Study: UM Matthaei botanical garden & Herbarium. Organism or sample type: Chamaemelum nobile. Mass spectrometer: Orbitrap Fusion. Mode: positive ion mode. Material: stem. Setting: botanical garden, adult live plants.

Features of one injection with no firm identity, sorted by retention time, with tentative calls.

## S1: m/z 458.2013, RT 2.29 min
strong (>30%): 222.1119 [C12H16NO3+] 296.1485 [C15H22NO5+] 458.2009 [C21H32NO10+ precursor]
medium (5-30%): 161.0594 [C10H9O2+]
weak (<5%): 69.0340 85.0288 127.0386 167.0695 [C9H11O3+] 235.0962 335.3532
Assignment: Best ion formula, uncertain: C21H32NO10+. Estimated probability 0.61.

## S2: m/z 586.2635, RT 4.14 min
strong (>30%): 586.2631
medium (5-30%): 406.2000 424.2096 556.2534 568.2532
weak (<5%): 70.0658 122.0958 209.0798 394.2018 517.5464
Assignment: Neutral losses: H2O to 568.2532, CH2O to 556.2534, C6H10O5 to 424.2096, C6H12O6 to 406.2000. Low-mass fragments fit 122.0958 C8H12N+, 70.0658 C4H8N+.

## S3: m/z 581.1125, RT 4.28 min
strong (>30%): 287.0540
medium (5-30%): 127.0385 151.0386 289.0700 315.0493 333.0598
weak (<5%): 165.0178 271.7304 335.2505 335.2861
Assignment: Formula candidates: C19H26N4O15P+ (73% of fragment height).

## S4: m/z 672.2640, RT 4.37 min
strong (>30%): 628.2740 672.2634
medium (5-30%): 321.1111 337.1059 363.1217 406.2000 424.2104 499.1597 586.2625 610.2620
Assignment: Formula candidates: C34H42NO13+ (87% of fragment height). Neutral losses: CO2 to 628.2740.

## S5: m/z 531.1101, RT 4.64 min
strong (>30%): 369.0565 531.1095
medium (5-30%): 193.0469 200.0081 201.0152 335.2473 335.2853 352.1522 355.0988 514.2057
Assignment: Best ion formula, uncertain: C23H24NaO13+.

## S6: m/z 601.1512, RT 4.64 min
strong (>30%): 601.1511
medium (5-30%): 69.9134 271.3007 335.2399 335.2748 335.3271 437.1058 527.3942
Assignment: Best ion formula, uncertain: C27H30NaO14+.

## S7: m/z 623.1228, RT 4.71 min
strong (>30%): 127.0388 [C6H7O3+] 151.0386 [C8H7O3+] 287.0542 [C15H11O6+] 289.0698 [C15H13O6+]
medium (5-30%): 81.0340 [C5H5O+] 97.0285 [C5H5O2+] 109.0285 [C6H5O2+] 187.0596 [C8H11O5+] 315.0496 [C16H11O7+] 333.0589
Assignment: Best ion formula, uncertain: C27H27O17+. Estimated probability 0.71.

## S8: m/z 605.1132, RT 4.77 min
strong (>30%): 287.0543 [C15H11O6+] 315.0492 [C16H11O7+]
medium (5-30%): 127.0388 [C6H7O3+] 187.0592
weak (<5%): 81.0339 97.0287 [C5H5O2+] 109.0285 385.8279 386.0923 473.2456
Assignment: Best ion formula, uncertain: C27H25O16+. A better scan would help confirm this. Estimated probability 0.55.

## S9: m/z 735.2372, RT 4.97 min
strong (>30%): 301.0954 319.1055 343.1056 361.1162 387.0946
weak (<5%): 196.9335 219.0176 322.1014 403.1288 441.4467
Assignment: Formula candidates: C32H44KN2O15+ (90% of fragment height).

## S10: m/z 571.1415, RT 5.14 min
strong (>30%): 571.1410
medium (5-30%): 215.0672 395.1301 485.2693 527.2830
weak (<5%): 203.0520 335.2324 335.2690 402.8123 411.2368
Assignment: The ion is C26H28NaO13+. A better scan would help confirm this.

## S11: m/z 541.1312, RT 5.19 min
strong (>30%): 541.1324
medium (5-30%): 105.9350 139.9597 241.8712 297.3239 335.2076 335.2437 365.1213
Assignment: Best ion formula, uncertain: C25H26NaO12+.

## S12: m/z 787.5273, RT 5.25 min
strong (>30%): 157.0968 [C7H13N2O2+] 787.5258 [C37H71N8O10+ precursor]
medium (5-30%): 86.0968 [C5H12N+] 270.1805 322.1768 339.2016 357.2121 442.3015 452.2849 470.2965
Assignment: C37H71N8O10+; most likely C37H70N8O10 as [M+H]+. No structure assigned. Estimated probability 0.73.

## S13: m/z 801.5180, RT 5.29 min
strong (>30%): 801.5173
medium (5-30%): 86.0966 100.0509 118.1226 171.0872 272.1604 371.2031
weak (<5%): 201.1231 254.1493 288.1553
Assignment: Low-mass fragments fit 171.0872 C6H11N4O2+, 118.1226 C6H16NO+, 86.0966 C5H12N+. Commonly read as 86.0966 (leucine or isoleucine immonium), though other structures fit.

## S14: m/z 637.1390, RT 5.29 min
strong (>30%): 127.0388 [C6H7O3+] 287.0543 [C15H11O6+] 347.0752 [C17H15O8+]
medium (5-30%): 81.0338 [C5H5O+] 97.0287 [C5H5O2+] 109.0285 [C6H5O2+] 187.0597 [C8H11O5+] 223.0231 [C10H7O6+] 315.0493 [C16H11O7+]
weak (<5%): 259.0589
Assignment: Best ion formula, uncertain: C28H29O17+. Estimated probability 0.67.

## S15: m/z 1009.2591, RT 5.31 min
strong (>30%): 557.1421 [C31H25O10+] 655.1440 [C35H27O13+] 847.2059 [C42H39O19+]
medium (5-30%): 272.1040 335.2101 335.2506 556.1331 637.1285 [C24H29O20+] 673.1511 746.3022
Assignment: Best ion formula, uncertain: C48H49O24+. Another ion of the same compound would help confirm this. Estimated probability 0.70.

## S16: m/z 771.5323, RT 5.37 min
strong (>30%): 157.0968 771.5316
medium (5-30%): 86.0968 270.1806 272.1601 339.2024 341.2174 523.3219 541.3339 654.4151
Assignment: Low-mass fragments fit 86.0968 C5H12N+. Commonly read as 86.0968 (leucine or isoleucine immonium), though other structures fit.

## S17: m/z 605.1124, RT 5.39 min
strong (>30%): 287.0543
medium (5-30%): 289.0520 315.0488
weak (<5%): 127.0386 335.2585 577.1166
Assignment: Unassigned.

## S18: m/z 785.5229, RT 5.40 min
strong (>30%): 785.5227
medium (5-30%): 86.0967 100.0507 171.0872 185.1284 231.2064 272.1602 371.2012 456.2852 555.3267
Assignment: Low-mass fragments fit 171.0872 C6H11N4O2+, 86.0967 C5H12N+. Commonly read as 86.0967 (leucine or isoleucine immonium), though other structures fit.

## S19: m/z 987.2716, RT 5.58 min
strong (>30%): 461.1406 505.1304
medium (5-30%): 327.1035 [C22H15O3+] 371.0947 [C14H20NaO10+]
weak (<5%): 419.1276
Assignment: Best ion formula, uncertain: C44H52NaO24+. Another ion of the same compound would help confirm this. Estimated probability 0.72.

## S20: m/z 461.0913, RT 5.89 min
strong (>30%): 85.0287 [C4H5O2+] 109.0285 [C6H5O2+] 127.0388 [C6H7O3+]
medium (5-30%): 69.0340 [C4H5O+] 81.0340 [C5H5O+] 97.0286 [C5H5O2+] 171.0286 [C7H7O5+] 189.0391 [C7H9O6+] 213.0386 [C9H9O6+] 339.0712 [C15H15O9+]
Assignment: Best ion formula, uncertain: C18H21O14+. Estimated probability 0.75.

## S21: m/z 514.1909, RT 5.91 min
strong (>30%): 56.9535 85.0289 [C4H5O2+] 109.0289 [C6H5O2+] 115.0755 [C6H11O2+] 127.0391 [C6H7O3+] 139.9996 145.0495 [C6H9O4+] 223.0959 [C12H15O4+] 231.0992 498.1965
Assignment: C23H32NO12+; most likely C23H28O12 as [M+NH4]+. No structure assigned. Another ion of the same compound would help confirm this. Estimated probability 0.89.

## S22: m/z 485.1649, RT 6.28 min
strong (>30%): 109.0284 [C6H5O2+] 127.0388 [C6H7O3+] 485.1654 [C22H29O12+ precursor]
medium (5-30%): 69.0342 [C4H5O+] 85.0287 [C4H5O2+] 95.0492 [C6H7O+] 97.0286 [C5H5O2+] 193.1214 231.0496 [C9H11O7+] 321.1325 [C17H21O6+]
Assignment: C22H29O12+; most likely C22H28O12 as [M+H]+. No structure assigned. Estimated probability 0.85.

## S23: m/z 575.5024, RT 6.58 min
strong (>30%): 81.0702 [C6H9+] 95.0857 [C7H11+] 575.5021 [C37H67O4+ precursor]
medium (5-30%): 57.0705 [C4H9+] 67.0548 [C5H7+] 71.0862 [C5H11+] 85.1015 [C6H13+] 97.1012 [C7H13+] 109.1010 [C8H13+] 335.3094
Assignment: C37H67O4+; most likely C37H68O5 as [M+H-H2O]+. No structure assigned. Estimated probability 0.80.

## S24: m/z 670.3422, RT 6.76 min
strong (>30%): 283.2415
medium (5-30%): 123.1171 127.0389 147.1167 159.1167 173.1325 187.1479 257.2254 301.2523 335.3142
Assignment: Formula candidates: C33H52NO13+ (85% of fragment height). Low-mass fragments fit 173.1325 C13H17+, 159.1167 C12H15+, 147.1167 C11H15+, 123.1171 C9H15+.

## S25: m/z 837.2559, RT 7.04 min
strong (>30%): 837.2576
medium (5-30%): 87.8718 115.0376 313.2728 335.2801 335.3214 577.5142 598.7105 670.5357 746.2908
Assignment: Best ion formula, uncertain: C40H46NaO18+. Another ion of the same compound would help confirm this.

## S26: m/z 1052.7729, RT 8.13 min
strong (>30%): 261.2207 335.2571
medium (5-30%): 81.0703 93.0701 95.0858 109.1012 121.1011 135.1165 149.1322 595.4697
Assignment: Low-mass fragments fit 149.1322 C11H17+, 135.1165 C10H15+, 121.1011 C9H13+, 109.1012 C8H13+, 95.0858 C7H11+, 93.0701 C7H9+, 81.0703 C6H9+.

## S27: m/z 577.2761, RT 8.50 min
strong (>30%): 95.0857 [C7H11+] 155.0100 [C3H8O5P+] 243.2101 [C18H27+] 261.2207 [C18H29O+] 335.2570 [C21H35O3+]
medium (5-30%): 81.0703 [C6H9+] 83.0859 [C6H11+] 109.1012 [C8H13+] 135.1166 [C10H15+] 317.0622 [C9H18O10P+]
Assignment: Best ion formula, uncertain: C27H46O11P+. Estimated probability 0.78.

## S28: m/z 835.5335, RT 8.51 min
strong (>30%): 575.5016 [C37H67O4+]
medium (5-30%): 71.0861 [C5H11+] 81.0702 [C6H9+] 83.0858 [C6H11+] 95.0858 [C7H11+] 109.1012 [C8H13+] 313.2727 [C19H37O3+] 314.2760 335.2590 [C21H35O3+] 336.2602
Assignment: Best ion formula, uncertain: C43H80O13P+. Estimated probability 0.64.

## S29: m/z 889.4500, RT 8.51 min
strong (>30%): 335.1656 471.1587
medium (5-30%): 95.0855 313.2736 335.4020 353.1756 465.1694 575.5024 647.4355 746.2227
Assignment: Low-mass fragments fit 95.0855 C7H11+.
